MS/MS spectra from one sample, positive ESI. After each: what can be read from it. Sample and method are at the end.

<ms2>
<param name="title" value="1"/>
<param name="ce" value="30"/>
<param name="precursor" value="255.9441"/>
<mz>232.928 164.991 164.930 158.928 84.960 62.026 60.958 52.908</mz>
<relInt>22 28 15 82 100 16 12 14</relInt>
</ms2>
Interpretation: Likely inorganic or metal-containing ion. Confidence 0.80. Retention time: 7.6 min.

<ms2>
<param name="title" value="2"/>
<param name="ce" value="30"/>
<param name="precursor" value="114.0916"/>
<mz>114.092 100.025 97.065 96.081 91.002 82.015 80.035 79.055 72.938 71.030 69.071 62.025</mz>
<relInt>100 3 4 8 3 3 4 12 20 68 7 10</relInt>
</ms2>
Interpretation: Ion formula C6H12NO+; adduct and structure open. Retention time: 7.6 min.

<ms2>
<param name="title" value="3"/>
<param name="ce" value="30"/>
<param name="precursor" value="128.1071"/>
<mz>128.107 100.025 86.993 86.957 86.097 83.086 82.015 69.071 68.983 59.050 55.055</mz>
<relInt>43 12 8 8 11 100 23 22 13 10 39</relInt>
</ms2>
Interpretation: Best ion formula, uncertain: C7H14NO+. Confidence 0.86. Retention time: 7.6 min.
Possible structures for C7H13NO [M+H]+ (probability): N-Cyclohexylformamide, O=CNC1CCCCC1, p=29% | Cyclohexanecarboxamide, NC(=O)C1CCCCC1, p=5% | something else, p=66%
Peak formulas, by exact mass: 128.107 = precursor | 86.097 = C5H12N+ | 83.086 = C6H11+ | 69.071 = C5H9+ | 59.050 = C3H7O+ | 55.055 = C4H7+

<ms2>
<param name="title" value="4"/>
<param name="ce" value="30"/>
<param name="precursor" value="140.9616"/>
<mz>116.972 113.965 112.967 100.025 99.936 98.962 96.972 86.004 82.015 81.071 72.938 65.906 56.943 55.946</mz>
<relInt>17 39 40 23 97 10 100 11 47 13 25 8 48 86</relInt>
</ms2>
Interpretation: Likely inorganic or metal-containing ion. Confidence 0.80. Retention time: 7.5 min.

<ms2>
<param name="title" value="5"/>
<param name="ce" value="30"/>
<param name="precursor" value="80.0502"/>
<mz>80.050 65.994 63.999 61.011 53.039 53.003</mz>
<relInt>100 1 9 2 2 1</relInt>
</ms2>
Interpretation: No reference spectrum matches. No confident formula. Losses from the precursor: HCN to 53.039. Fragments with one fitting formula: 53.039 C4H5+. Retention time: 7.6 min.

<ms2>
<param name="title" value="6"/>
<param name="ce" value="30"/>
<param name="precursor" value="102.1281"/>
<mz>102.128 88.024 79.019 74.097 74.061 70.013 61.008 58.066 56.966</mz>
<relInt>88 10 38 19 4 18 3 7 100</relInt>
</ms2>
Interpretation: Best ion formula, uncertain: C6H16N+. This spectrum alone may not be enough to confirm it. Much of the strong signal is not assigned to this ion. The spectrum may be mixed. Retention time: 7.5 min.

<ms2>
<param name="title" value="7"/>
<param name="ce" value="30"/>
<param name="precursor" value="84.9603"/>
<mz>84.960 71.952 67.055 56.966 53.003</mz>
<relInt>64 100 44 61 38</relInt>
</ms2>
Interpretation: Likely inorganic or metal-containing ion. Confidence 0.80. Retention time: 7.6 min.

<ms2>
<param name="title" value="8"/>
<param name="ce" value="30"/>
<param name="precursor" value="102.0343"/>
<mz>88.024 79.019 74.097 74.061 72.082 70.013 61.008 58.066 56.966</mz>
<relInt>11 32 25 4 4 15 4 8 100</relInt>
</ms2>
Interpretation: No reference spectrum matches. No confident formula. Retention time: 7.6 min.

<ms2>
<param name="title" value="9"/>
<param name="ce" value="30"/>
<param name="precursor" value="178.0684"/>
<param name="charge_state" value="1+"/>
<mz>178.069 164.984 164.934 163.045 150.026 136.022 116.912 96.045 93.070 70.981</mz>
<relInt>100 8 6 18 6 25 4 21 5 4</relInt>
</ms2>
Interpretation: Ion formula C10H12NS+; adduct and structure open. Retention time: 7.6 min.

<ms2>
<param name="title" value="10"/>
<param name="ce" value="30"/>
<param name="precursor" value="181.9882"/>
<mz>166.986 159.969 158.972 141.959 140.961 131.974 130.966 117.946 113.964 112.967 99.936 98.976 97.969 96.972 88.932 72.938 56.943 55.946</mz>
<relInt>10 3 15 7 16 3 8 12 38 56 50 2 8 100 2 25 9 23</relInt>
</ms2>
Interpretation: Likely inorganic or metal-containing ion. Confidence 0.80. Retention time: 7.6 min.

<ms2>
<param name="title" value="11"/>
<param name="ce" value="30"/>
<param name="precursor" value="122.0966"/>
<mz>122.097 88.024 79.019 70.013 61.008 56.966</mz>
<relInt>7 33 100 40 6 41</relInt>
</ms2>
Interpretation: Best ion formula, uncertain: C8H12N+. This spectrum alone may not be enough to confirm it. Much of the strong signal is not assigned to this ion. Retention time: 7.6 min.

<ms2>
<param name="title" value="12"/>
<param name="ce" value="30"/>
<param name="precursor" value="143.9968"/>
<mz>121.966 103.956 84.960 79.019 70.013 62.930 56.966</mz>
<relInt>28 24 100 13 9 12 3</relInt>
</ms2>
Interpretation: Likely inorganic or metal-containing ion. Confidence 0.80. Retention time: 7.6 min.

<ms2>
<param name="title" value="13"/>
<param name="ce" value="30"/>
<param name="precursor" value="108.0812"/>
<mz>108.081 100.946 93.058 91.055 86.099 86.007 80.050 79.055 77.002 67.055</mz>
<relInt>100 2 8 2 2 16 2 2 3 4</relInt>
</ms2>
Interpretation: Ion formula C7H10N+; adduct and structure open. A better scan would help confirm this. Retention time: 7.6 min.

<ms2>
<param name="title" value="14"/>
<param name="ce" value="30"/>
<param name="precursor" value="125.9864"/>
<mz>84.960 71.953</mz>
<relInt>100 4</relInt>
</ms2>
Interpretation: Likely inorganic or metal-containing ion. Confidence 0.65. Retention time: 7.6 min.

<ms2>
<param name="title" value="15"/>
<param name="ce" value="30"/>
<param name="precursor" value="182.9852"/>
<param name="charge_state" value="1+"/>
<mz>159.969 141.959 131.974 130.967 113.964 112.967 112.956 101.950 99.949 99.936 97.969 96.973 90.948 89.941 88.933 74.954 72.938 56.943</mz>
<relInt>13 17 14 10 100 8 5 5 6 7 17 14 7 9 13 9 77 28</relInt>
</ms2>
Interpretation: Likely inorganic or metal-containing ion. Confidence 0.80. Retention time: 7.5 min.

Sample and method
Organism or sample type: Homo sapiens
Instrument: Thermo Q Exactive Orbitrap
Treatment: normoxia (control)
Method: positive mode, reversed phase
Strain: T24 bladder cancer cell line
Time: 24 h
Material: cultured cells
Run details: sample source: T24 cells
Dataset: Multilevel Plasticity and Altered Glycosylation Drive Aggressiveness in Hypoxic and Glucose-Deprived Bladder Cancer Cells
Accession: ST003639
